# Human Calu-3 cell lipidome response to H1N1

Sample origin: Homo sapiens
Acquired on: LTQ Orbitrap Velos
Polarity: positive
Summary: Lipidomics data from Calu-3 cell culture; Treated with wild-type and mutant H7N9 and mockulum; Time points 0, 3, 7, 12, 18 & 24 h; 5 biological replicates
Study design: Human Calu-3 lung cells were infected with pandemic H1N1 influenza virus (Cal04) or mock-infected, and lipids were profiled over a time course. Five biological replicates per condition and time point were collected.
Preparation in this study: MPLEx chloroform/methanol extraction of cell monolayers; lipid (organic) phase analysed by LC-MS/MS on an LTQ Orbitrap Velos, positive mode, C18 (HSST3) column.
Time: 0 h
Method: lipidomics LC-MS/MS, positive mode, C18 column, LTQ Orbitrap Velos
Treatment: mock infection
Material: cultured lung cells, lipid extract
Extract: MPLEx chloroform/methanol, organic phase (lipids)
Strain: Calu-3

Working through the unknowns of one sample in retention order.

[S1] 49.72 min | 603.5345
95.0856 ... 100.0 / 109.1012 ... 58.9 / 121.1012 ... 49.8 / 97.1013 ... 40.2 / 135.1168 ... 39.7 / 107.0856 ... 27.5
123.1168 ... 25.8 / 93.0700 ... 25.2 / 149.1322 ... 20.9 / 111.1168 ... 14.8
C39H71O4+; most likely C39H72O5 as [M+H-H2O]+. No structure assigned.

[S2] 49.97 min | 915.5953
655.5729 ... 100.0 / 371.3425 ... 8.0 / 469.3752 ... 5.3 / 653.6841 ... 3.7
Ion formula C49H88O13P+; adduct and structure open. This scan alone may not settle the call.

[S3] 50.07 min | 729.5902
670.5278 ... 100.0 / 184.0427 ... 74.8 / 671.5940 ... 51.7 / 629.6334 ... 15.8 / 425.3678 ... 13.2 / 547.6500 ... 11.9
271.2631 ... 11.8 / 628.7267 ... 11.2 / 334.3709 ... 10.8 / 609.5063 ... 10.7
Tentative composition C41H82N2O6P+.

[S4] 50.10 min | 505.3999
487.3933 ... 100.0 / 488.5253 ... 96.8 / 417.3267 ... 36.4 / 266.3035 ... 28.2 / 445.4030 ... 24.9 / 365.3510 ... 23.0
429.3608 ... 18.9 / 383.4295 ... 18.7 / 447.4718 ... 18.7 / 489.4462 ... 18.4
Tentative composition C30H53N2O4+.

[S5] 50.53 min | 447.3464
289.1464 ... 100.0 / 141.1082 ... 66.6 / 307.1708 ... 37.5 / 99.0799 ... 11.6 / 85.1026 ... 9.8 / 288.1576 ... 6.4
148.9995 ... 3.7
Tentative composition C28H47O4+. Much of the strong signal is not assigned to this ion.

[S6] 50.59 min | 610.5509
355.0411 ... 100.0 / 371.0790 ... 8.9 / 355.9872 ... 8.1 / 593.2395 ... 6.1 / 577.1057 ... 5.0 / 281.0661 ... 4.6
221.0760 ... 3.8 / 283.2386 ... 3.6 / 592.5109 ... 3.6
Likely siloxane background ion. This scan alone may not settle the call.

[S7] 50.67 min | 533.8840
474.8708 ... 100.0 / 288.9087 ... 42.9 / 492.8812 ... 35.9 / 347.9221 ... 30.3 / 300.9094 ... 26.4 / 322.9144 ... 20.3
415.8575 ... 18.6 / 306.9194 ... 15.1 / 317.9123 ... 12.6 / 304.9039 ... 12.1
Likely inorganic or metal-containing ion.

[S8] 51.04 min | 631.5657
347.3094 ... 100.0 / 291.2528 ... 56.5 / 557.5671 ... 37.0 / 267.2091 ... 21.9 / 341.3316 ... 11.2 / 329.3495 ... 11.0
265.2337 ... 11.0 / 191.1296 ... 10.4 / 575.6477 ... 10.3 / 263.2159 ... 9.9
Neutral losses: C2H2O3 to 557.5671. Tentative composition C41H75O4+.

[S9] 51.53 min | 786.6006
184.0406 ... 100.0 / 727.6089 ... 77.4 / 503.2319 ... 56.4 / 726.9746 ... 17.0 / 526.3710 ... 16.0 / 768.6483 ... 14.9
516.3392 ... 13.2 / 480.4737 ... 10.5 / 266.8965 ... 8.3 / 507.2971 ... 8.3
Tentative composition C44H85NO8P+.

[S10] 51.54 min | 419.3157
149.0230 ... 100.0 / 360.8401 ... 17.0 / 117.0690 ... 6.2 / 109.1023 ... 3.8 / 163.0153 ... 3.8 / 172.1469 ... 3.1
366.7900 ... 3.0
Formula candidates: C26H43O4+ (score 0.09, explains 28%). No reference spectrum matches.

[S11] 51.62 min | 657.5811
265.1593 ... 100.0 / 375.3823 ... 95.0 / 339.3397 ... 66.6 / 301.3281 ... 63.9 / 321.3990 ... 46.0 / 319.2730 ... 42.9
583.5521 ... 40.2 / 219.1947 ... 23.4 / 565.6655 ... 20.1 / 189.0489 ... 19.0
Ion formula C43H77O4+; adduct and structure open. This scan alone may not settle the call.

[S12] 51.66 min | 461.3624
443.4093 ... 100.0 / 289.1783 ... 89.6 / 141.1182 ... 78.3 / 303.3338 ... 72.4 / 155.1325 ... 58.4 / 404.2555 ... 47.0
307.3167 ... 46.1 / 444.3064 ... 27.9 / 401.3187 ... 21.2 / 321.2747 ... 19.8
Tentative composition C29H49O4+. This scan alone may not settle the call. Much of the strong signal is not assigned to this ion.

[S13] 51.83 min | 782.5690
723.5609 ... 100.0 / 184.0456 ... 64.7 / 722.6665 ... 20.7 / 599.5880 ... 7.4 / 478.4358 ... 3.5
Tentative composition C44H81NO8P+. This scan alone may not settle the call.

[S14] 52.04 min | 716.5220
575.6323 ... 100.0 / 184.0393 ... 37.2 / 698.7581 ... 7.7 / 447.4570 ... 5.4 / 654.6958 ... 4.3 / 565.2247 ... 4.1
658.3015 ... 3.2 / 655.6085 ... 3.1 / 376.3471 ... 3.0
Tentative composition C39H75NO8P+. Much of the strong signal is not assigned to this ion.

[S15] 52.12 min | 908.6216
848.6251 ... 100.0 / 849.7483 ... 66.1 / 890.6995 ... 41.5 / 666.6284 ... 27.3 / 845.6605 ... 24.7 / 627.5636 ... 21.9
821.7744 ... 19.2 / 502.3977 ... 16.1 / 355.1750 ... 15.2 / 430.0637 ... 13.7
Tentative composition C47H91NO13P+. Another ion of the same compound would help confirm this.

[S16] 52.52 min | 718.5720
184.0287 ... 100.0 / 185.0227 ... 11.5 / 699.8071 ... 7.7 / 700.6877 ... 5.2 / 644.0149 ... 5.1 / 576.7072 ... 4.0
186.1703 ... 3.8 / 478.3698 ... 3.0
Formula candidates: C40H81NO7P+ (score 0.12, explains 44%). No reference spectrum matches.

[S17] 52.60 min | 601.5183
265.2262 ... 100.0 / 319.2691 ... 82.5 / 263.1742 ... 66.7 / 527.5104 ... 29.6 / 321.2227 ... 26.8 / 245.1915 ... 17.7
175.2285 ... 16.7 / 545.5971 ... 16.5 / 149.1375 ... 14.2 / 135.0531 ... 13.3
Tentative composition C39H69O4+. This scan alone may not settle the call.

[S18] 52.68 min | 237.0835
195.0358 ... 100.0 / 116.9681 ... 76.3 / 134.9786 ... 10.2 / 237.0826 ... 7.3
Probably not a sample metabolite as such: calcium adduct ion, CaC8H21O3S+.

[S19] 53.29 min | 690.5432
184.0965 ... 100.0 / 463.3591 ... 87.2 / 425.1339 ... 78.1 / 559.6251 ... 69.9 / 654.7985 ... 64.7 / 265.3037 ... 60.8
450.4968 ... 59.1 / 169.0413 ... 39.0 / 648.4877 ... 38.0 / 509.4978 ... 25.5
Tentative composition C38H77NO7P+. This scan alone may not settle the call.

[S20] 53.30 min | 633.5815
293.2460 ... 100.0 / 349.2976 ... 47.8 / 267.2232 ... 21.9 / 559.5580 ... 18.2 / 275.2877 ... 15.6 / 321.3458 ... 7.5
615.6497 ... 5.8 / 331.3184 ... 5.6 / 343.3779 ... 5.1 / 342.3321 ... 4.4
Tentative composition C41H77O4+. This scan alone may not settle the call.

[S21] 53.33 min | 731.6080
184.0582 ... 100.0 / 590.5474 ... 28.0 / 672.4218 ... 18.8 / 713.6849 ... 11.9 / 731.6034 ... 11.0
Tentative composition C41H84N2O6P+. This scan alone may not settle the call. Much of the strong signal is not assigned to this ion.

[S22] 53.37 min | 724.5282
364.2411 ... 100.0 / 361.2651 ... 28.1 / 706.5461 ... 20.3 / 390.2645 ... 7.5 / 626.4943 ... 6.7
Tentatively the lipid PE 36:3 (C41H76NO8P, [M+H-H2O]+). This scan alone may not settle the call.

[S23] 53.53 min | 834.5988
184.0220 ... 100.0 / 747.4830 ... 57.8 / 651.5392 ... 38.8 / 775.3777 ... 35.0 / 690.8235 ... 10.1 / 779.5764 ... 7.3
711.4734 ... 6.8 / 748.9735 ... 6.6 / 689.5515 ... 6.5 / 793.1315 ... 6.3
Tentatively the lipid PC 38:3 (C46H86NO8P, [M+Na]+).

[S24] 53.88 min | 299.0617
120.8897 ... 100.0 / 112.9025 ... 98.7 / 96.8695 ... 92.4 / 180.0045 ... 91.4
Likely inorganic or metal-containing ion.

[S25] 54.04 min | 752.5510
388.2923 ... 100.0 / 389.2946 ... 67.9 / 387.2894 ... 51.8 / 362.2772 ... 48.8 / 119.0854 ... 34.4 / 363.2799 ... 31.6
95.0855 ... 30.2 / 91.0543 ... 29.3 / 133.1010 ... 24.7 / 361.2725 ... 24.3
Fragments with one fitting formula: 119.0854 C9H11+, 95.0855 C7H11+, 91.0543 C7H7+. Commonly read as 91.0543 (benzyl or tropylium), though other structures fit. Formula: undetermined. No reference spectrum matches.

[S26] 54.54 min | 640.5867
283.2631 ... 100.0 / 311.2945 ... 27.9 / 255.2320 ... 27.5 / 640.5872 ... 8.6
Tentative composition C39H78NO5+.

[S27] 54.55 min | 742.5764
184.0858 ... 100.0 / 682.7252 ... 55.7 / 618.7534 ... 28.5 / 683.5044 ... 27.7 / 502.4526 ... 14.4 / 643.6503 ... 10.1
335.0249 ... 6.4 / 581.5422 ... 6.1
Neutral losses: C3H9N to 683.5044. Tentative composition C42H81NO7P+. This scan alone may not settle the call.

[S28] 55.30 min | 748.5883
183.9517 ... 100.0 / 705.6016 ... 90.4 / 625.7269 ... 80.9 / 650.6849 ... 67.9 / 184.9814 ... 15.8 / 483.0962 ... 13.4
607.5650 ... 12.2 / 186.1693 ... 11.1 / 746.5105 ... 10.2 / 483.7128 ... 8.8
Tentative composition C41H83NO8P+. This scan alone may not settle the call. Much of the strong signal is not assigned to this ion.

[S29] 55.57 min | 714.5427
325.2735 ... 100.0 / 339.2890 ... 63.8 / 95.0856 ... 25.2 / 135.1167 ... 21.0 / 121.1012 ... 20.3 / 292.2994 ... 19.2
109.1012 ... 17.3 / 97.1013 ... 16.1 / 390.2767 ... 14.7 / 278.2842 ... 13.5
C40H77NO7P+; most likely C40H76NO7P as [M+H]+. No structure assigned. Likely class: Glycerophospholipids.

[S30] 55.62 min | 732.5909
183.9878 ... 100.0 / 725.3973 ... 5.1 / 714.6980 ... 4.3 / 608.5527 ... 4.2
Tentative composition C41H83NO7P+.

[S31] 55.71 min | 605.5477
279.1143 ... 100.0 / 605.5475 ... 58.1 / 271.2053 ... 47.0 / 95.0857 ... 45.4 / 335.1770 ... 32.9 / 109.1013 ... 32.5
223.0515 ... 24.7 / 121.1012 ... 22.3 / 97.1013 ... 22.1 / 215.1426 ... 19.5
Fragments with one fitting formula: 121.1012 C9H13+, 109.1013 C8H13+, 95.0857 C7H11+. Formula: undetermined. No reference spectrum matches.

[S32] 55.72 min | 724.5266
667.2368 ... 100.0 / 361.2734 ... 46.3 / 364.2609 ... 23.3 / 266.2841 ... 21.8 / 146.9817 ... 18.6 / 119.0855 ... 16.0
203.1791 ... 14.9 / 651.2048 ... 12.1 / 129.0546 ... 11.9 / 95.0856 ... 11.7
Ion formula C41H75NO7P+; adduct and structure open.

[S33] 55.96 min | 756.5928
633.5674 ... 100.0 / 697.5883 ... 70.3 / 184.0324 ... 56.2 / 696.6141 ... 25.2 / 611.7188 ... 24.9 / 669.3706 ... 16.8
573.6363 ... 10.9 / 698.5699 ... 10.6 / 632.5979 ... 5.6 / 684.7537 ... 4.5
Tentative composition C43H83NO7P+. This scan alone may not settle the call.

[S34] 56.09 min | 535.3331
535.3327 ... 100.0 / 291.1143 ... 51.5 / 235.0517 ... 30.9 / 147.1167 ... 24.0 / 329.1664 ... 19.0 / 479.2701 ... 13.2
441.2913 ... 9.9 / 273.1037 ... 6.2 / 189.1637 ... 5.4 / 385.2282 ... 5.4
Neutral losses: C4H8 to 479.2701. Tentative composition C34H48O3P+. Likely class: Benzene and substituted derivatives.
Structure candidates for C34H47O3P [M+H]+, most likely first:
- 0.18 bis(2,4-ditert-butylphenyl) phenyl phosphite, CC(C)(C)c1ccc(OP(Oc2ccccc2)Oc2ccc(C(C)(C)C)cc2C(C)(C)C)c(C(C)(C)C)c1
- 0.82 not listed
